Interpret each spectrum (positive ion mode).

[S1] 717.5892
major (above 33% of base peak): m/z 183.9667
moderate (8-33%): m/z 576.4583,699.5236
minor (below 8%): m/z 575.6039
Ion formula probably C40H82N2O6P+. Elutes at 19.4 min.

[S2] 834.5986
major (above 33% of base peak): m/z 184.0442
moderate (8-33%): m/z 774.5823 [C46H81NO6P+ (loss of C2H4O2)],775.5330
minor (below 8%): m/z 578.3978,650.5690,651.5643
Tentatively the lipid PC 40:6 (C48H84NO8P, [M+H]+). This scan alone may not settle the call. Elutes at 19.6 min.

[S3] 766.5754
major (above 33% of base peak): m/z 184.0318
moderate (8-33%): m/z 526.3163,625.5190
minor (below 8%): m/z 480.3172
Ion formula probably C44H81NO7P+. Class: Glycerophospholipids. Elutes at 19.7 min.

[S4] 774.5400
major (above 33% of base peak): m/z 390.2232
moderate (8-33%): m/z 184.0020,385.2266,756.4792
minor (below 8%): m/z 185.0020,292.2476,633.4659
Ion formula C45H77NO7P+; adduct and structure open. This scan alone may not settle the call. Elutes at 19.9 min.

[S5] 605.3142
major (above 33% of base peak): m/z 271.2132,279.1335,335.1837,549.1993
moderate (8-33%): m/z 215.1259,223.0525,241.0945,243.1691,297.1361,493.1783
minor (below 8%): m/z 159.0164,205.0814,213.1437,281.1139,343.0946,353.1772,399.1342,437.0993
Ion formula C33H51O6P2+; adduct and structure open. This scan alone may not settle the call. Elutes at 20.1 min.

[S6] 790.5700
major (above 33% of base peak): m/z 731.4992 [C41H73NaO7P+ (loss of C3H9N)]
moderate (8-33%): m/z 146.9819 [C2H5NaO4P+],585.5247 [C39H69O3+],607.5065,790.5723 [C44H82NNaO7P+ (precursor)]
minor (below 8%): m/z 184.0735
Likely formula C44H82NO7P ([M+Na]+, ion C44H82NNaO7P+). Class: Glycerophospholipids. Elutes at 20.1 min.

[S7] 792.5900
major (above 33% of base peak): m/z 184.0030,732.4306
moderate (8-33%): m/z 526.2780,651.4984 [C38H70NO5P+•],733.4138
minor (below 8%): m/z 506.3232,731.6032,734.5755
Ion formula probably C46H83NO7P+. This scan alone may not settle the call. Elutes at 20.2 min.

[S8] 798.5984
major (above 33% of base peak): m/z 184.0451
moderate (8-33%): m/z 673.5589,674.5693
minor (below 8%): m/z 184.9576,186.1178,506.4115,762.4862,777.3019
Ion formula C45H85NO8P+; adduct and structure open. This scan alone may not settle the call. Elutes at 20.2 min.

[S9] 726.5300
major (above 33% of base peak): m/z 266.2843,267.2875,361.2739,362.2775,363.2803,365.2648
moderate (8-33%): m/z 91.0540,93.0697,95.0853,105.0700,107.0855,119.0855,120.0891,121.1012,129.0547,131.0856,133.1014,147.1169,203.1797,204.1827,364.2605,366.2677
Fragments with one fitting formula: 147.1169 C11H15+, 133.1014 C10H13+, 131.0856 C10H11+, 129.0547 C6H9O3+, 121.1012 C9H13+, 119.0855 C9H11+, 107.0855 C8H11+, 105.0700 C8H9+, 95.0853 C7H11+, 93.0697 C7H9+, 91.0540 C7H7+. Possible markers: 91.0540 (benzyl or tropylium). No confident formula. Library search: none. Elutes at 20.2 min.

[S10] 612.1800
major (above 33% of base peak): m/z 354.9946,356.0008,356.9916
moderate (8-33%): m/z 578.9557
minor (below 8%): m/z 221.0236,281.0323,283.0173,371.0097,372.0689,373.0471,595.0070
Likely siloxane background ion. This scan alone may not settle the call. Elutes at 20.3 min.

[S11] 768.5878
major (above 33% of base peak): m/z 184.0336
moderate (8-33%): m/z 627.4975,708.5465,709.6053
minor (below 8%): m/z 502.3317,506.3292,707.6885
Ion formula probably C44H83NO7P+. Much of the strong signal is not assigned to this ion. Elutes at 20.4 min.

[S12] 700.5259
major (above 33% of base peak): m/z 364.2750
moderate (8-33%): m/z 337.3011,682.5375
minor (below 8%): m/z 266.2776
Ion formula C39H75NO7P+; adduct and structure open. Class: Glycerophospholipids. This scan alone may not settle the call. Elutes at 20.5 min.

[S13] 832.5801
major (above 33% of base peak): m/z 146.9819 [C2H5NaO4P+],649.5176
moderate (8-33%): m/z 627.5353 [C41H71O4+],773.5099 [C43H75NaO8P+ (loss of C3H9N)]
minor (below 8%): m/z 341.3054 [C21H41O3+],489.2378 [C25H39NaO6P+],832.5840 [C46H84NNaO8P+ (precursor)]
Tentatively the lipid PC 38:4 (C46H84NO8P, [M+Na]+). Elutes at 20.8 min.

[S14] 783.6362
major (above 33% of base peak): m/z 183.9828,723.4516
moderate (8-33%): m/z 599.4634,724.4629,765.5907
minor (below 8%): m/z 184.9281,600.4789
Ion formula probably C45H88N2O6P+. This scan alone may not settle the call. Much of the strong signal is not assigned to this ion. Elutes at 20.8 min.

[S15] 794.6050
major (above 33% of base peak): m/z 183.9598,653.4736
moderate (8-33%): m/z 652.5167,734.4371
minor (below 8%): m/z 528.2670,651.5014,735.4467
Ion formula probably C46H85NO7P+. This scan alone may not settle the call. Much of the strong signal is not assigned to this ion. Elutes at 20.8 min.

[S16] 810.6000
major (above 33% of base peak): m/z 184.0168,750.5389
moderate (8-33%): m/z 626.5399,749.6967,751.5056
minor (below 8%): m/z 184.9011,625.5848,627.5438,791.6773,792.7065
Ion formula probably C46H85NO8P+. This scan alone may not settle the call. Elutes at 21.2 min.

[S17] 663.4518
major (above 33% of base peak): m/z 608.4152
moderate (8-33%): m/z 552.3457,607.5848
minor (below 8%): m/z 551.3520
[M+H]+ of C42H63O4P, probably Tris(2,4-di-tert-butylphenyl)phosphate, CC(C)(C)c1ccc(OP(=O)(Oc2ccc(C(C)(C)C)cc2C(C)(C)C)Oc2ccc(C(C)(C)C)cc2C(C)(C)C)c(C(C)(C)C)c1. Class: Organic phosphoric acids and derivatives. This scan alone may not settle the call. Elutes at 21.2 min.
Possible structures for C42H63O4P [M+H]+ (probability): Tris(2,4-di-tert-butylphenyl)phosphate, CC(C)(C)c1ccc(OP(=O)(Oc2ccc(C(C)(C)C)cc2C(C)(C)C)Oc2ccc(C(C)(C)C)cc2C(C)(C)C)c(C(C)(C)C)c1 (0.78) | something else (0.22)

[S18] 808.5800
major (above 33% of base peak): m/z 146.9820 [C2H5NaO4P+],625.5172,749.5097 [C41H75NaO8P+ (loss of C3H9N)],808.5842 [C44H84NNaO8P+ (precursor)]
moderate (8-33%): m/z 184.0737,603.5355 [C39H71O4+]
minor (below 8%): m/z 465.2380
Ion formula probably C44H84NNaO8P+. Class: Glycerophospholipids. Elutes at 21.3 min.

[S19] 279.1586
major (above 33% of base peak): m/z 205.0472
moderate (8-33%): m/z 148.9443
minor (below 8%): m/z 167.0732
Ion formula probably C16H23O4+. Much of the strong signal is not assigned to this ion. Elutes at 21.4 min.

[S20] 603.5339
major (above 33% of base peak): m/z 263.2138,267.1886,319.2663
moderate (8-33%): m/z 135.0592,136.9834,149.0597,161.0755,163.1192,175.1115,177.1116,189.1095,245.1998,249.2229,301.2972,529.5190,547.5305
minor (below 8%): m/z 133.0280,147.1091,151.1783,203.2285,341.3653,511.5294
Ion formula probably C39H71O4+. This scan alone may not settle the call. Elutes at 21.4 min.

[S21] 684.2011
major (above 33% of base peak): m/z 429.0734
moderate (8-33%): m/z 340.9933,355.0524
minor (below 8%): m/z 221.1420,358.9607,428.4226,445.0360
Likely siloxane background ion. This scan alone may not settle the call. Elutes at 21.6 min.

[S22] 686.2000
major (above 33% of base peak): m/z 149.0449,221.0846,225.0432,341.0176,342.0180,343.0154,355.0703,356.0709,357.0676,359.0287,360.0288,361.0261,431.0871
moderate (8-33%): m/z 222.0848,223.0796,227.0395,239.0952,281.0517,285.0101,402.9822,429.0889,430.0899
Fragments with one fitting formula: 149.0449 C5H9O5+. No confident formula. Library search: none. Elutes at 21.6 min.

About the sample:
Organism: Homo sapiens
Mass spectrometer: LTQ Velos ETD
Run details: method: LC-MS/MS lipidomics, positive mode; material: blood plasma; clinical group: undiagnosed disease network participant (proband or relative)
Data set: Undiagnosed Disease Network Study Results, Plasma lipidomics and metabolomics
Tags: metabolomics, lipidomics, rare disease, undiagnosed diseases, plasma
